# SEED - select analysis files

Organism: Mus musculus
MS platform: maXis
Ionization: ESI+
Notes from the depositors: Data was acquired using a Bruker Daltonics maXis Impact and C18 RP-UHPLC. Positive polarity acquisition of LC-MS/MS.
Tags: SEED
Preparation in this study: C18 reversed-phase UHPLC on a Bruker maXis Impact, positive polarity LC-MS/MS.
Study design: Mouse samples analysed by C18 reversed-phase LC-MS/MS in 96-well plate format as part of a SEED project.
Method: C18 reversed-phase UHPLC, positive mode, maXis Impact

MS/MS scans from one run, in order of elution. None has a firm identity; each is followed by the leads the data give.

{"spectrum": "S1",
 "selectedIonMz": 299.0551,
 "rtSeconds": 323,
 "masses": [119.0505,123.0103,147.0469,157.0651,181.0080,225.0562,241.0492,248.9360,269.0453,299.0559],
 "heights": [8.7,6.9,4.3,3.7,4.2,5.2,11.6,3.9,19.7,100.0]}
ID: Ion formula C16H11O6+; adduct and structure open. This scan alone may not settle the call.

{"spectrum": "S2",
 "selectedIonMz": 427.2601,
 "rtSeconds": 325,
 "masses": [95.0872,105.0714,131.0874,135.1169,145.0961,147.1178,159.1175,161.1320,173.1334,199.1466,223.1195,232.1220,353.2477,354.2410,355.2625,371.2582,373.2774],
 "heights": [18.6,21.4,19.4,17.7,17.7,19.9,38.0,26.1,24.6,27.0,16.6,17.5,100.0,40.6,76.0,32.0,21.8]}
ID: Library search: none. No confident formula. Small ions: 161.1320 C12H17+, 159.1175 C12H15+, 135.1169 C10H15+.

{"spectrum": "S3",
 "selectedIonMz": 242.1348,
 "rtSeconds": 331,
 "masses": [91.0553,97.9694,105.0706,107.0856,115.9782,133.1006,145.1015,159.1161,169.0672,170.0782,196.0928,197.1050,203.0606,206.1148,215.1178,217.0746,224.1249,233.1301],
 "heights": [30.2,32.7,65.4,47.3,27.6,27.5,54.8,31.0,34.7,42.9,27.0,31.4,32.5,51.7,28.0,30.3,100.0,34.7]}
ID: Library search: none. No confident formula. Precursor loses H2O to 224.1249, 2 H2O to 206.1148, C2H6O to 196.0928. Small ions: 105.0706 C8H9+.

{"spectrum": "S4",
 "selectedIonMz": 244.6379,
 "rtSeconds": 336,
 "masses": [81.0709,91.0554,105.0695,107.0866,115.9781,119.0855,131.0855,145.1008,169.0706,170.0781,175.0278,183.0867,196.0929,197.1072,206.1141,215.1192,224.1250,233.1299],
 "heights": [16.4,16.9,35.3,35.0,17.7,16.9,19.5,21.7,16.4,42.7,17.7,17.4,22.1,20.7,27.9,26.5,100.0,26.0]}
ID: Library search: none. No confident formula.

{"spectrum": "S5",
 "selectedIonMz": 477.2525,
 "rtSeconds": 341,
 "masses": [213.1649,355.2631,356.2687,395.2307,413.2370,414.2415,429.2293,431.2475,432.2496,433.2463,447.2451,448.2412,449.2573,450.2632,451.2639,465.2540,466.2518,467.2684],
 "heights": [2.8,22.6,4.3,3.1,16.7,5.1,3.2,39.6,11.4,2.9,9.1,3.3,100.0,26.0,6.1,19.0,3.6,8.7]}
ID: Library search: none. No confident formula. Precursor loses CO to 449.2573, CH2O2 to 431.2475, CH2O2 + H2O to 413.2370.

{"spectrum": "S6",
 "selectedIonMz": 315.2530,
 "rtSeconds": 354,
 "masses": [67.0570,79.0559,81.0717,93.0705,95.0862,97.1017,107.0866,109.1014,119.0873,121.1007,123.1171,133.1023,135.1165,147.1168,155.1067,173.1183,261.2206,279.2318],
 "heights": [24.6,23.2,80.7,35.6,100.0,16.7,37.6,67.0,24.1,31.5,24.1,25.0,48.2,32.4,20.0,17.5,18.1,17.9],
 "assignment": ["","","","C7H9+","C7H11+","C7H13+","","C8H13+","","C9H13+","C9H15+","","C10H15+","C11H15+","C9H15O2+","","C18H29O+ loss of 3 H2O","C18H31O2+ loss of 2 H2O"]}
ID: Likely formula C18H34O4 ([M+H]+, ion C18H35O4+).
Candidates for C18H34O4 [M+H]+, with the chance of each: 18-hydroxy-(9,10)-epoxy-octadecanoate, O=C(O)CCCCCCCC1OC1CCCCCCCCO (0.11); something else (0.89)

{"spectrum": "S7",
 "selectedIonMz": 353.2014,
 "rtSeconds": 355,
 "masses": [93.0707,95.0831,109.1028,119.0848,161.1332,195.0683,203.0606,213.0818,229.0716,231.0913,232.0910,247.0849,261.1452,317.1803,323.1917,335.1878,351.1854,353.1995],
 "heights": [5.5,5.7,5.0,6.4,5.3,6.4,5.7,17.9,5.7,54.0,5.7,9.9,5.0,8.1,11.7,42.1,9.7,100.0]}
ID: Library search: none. No confident formula. Precursor loses CH2O to 323.1917, 2 H2O to 317.1803. Small ions: 161.1332 C12H17+.

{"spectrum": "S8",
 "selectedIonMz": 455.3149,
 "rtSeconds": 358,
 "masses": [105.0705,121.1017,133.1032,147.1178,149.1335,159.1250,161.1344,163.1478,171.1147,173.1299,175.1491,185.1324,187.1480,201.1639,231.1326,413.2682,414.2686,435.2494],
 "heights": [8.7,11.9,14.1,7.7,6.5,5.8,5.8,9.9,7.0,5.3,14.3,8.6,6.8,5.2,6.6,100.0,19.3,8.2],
 "assignment": ["C8H9+","C9H13+","","","","","","C12H19+","","","C13H19+","C14H17+","C14H19+","C15H21+","","C26H37O4+ loss of C3H6","",""]}
ID: Likely formula C29H42O4 ([M+H]+, ion C29H43O4+).

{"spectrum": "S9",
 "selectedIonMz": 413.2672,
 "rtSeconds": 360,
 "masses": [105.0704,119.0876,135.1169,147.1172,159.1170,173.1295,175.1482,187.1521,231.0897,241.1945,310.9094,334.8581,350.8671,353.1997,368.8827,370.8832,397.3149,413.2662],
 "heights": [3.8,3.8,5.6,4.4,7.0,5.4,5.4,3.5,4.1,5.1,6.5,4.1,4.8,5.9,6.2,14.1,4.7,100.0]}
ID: Likely formula C24H38O4 ([M+Na]+, ion C24H38NaO4+).

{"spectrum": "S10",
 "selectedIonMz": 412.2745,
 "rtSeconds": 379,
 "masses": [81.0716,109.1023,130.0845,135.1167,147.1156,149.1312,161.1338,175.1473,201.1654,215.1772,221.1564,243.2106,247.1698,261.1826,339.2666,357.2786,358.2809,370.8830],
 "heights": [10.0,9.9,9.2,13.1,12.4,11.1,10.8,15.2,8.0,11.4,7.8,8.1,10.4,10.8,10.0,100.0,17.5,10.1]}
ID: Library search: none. No confident formula. Small ions: 135.1167 C10H15+.

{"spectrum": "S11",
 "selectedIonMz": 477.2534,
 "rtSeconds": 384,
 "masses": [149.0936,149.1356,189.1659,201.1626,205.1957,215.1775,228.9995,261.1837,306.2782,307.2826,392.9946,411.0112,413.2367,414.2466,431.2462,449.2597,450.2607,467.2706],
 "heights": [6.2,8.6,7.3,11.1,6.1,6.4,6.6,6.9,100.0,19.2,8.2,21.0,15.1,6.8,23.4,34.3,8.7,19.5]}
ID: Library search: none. No confident formula. Precursor loses CO to 449.2597, CH2O2 + H2O to 413.2367.

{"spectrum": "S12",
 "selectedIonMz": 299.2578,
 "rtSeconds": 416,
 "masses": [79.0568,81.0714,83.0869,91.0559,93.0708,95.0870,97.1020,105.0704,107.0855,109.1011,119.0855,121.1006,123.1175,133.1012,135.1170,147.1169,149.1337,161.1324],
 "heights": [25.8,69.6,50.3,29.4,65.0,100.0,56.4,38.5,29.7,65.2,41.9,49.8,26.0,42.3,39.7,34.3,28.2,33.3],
 "assignment": ["","","","","C7H9+","","C7H13+","C8H9+","C8H11+","C8H13+","C9H11+","C9H13+","C9H15+","C10H13+","C10H15+","C11H15+","","C12H17+"]}
ID: Ion formula C18H35O3+; adduct and structure open.

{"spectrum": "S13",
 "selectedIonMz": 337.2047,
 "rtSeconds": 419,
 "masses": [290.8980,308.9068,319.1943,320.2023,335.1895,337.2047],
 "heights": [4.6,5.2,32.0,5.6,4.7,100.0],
 "assignment": ["","","C19H28ClN2+ loss of H2O","C19H29ClN2+•","","C19H30ClN2O+ (precursor)"]}
ID: Likely formula C19H29ClN2O ([M+H]+, ion C19H30ClN2O+). This scan alone may not settle the call.
Candidates for C19H29ClN2O [M+H]+, with the chance of each: CN1CCN(CC(c2cccc(Cl)c2)C2(O)CCCCC2)CC1 (0.33); something else (0.67)

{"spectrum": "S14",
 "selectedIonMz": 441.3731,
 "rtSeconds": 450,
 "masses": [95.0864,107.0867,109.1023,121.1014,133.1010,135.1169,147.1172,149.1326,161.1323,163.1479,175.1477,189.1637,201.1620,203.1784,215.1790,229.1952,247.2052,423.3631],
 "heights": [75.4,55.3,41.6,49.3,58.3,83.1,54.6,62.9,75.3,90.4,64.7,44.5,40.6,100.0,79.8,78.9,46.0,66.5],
 "assignment": ["C7H11+","","","C9H13+","C10H13+","C10H15+","C11H15+","C11H17+","C12H17+","C12H19+","C13H19+","C14H21+","","","C16H23+","C17H25+","C17H27O+","C30H47O+ loss of H2O"]}
ID: Ion formula C30H49O2+; adduct and structure open. Likely class: Prenol lipids.

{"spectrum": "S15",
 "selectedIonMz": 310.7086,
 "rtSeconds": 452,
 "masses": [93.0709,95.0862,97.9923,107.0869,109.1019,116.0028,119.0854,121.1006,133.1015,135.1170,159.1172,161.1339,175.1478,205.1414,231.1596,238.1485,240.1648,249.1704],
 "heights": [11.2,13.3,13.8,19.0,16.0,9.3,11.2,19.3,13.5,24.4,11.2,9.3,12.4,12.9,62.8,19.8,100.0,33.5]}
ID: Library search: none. No confident formula. Small ions: 95.0862 C7H11+.
